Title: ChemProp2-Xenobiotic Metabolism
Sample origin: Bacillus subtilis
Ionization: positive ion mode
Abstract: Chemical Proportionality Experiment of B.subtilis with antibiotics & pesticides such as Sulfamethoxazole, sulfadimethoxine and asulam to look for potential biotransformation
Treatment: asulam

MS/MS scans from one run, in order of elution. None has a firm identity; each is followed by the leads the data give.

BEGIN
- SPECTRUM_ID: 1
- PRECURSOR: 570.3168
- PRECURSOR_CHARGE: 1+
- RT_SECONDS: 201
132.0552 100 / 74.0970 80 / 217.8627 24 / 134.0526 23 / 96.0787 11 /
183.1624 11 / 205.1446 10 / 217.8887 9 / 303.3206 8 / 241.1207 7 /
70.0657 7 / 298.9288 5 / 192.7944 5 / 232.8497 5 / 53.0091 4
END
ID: Small ions: 74.0970 C4H12N+, 70.0657 C4H8N+. Formula candidates: C27H50NNaO8P+ 0.31.

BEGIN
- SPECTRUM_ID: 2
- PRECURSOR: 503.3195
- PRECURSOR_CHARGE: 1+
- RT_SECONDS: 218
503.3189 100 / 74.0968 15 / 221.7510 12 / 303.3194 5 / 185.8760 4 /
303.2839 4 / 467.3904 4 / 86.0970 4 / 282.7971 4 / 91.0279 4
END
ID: Small ions: 86.0970 C5H12N+, 74.0968 C4H12N+.

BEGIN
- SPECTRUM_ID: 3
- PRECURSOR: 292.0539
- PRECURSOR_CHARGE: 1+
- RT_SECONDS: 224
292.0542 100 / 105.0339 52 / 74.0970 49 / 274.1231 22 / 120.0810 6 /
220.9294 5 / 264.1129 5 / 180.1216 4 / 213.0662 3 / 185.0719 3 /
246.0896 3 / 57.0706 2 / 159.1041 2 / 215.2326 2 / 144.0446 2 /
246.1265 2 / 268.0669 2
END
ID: Small ions: 74.0970 C4H12N+.

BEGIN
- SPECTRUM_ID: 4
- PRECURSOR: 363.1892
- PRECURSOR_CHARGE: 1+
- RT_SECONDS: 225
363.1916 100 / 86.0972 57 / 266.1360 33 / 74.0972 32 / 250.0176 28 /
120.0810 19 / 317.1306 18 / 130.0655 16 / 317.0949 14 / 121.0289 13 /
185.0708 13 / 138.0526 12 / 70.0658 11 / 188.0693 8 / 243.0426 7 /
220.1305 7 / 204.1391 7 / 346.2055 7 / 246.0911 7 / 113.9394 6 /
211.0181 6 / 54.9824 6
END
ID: Ion C17H28N2NaO5+, likely [M+Na]+ of C17H28N2O5; structure open. Class: Carboxylic acids and derivatives.
Annotated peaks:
70.0658 = C4H8N+
74.0972 = C4H12N+
86.0972 = C5H12N+
120.0810 = C8H10N+
121.0289 = C7H5O2+
130.0655 = C9H8N+
138.0526 = C5H9NNaO2+
185.0708 = C11H9N2O+
188.0693 = C9H11NNaO2+
204.1391 = C13H18NO+
220.1305 = C11H19NNaO2+
266.1360 = C12H21NNaO4+ (C5H7NO lost)
363.1916 = C17H28N2NaO5+ (precursor)

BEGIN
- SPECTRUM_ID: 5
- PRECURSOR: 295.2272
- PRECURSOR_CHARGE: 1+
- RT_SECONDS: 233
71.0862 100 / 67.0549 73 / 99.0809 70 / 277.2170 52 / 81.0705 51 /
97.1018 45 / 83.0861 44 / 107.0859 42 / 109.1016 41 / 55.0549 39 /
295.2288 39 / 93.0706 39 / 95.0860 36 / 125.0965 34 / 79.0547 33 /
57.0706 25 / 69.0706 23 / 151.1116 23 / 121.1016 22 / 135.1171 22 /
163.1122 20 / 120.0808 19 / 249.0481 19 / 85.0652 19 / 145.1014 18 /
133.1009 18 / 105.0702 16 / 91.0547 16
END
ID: Mass differences fit H2O to 277.2170. Small ions: 163.1122 C11H15O+, 151.1116 C10H15O+, 135.1171 C10H15+, 125.0965 C8H13O+, 121.1016 C9H13+, 109.1016 C8H13+, 107.0859 C8H11+, 105.0702 C8H9+, 99.0809 C6H11O+, 97.1018 C7H13+, 95.0860 C7H11+, 91.0547 C7H7+, 85.0652 C5H9O+, 83.0861 C6H11+, 81.0705 C6H9+, 79.0547 C6H7+, 71.0862 C5H11+.

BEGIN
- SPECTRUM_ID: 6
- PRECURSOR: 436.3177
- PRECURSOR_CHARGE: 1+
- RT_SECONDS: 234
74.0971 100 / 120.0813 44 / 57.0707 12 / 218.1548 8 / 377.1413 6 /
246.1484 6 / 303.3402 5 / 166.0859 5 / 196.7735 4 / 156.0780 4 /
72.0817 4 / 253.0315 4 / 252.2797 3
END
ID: Tentative composition C24H42N3O4+. Class: Carboxylic acids and derivatives.
Annotated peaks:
57.0707 = C4H9+
74.0971 = C4H12N+
120.0813 = C8H10N+
166.0859 = C9H12NO2+
218.1548 = C14H20NO+
246.1484 = C15H20NO2+

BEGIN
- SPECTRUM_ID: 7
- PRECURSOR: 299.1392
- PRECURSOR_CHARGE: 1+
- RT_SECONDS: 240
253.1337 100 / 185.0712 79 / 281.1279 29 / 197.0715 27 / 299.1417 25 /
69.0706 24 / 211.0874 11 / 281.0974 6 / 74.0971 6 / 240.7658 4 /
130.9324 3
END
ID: Ion C17H19N2O3+, likely [M+H]+ of C17H18N2O3; structure open.
Annotated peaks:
69.0706 = C5H9+
74.0971 = C4H12N+
185.0712 = C11H9N2O+
197.0715 = C12H9N2O+
211.0874 = C13H11N2O+ (C4H8O2 lost)
253.1337 = C16H17N2O+ (CH2O2 lost)
299.1417 = C17H19N2O3+ (precursor)

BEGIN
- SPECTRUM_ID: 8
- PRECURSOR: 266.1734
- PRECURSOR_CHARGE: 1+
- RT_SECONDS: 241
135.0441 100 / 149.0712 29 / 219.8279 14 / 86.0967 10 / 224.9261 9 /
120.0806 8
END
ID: Tentative composition C13H25NNaO3+. This ion alone may not settle the call.
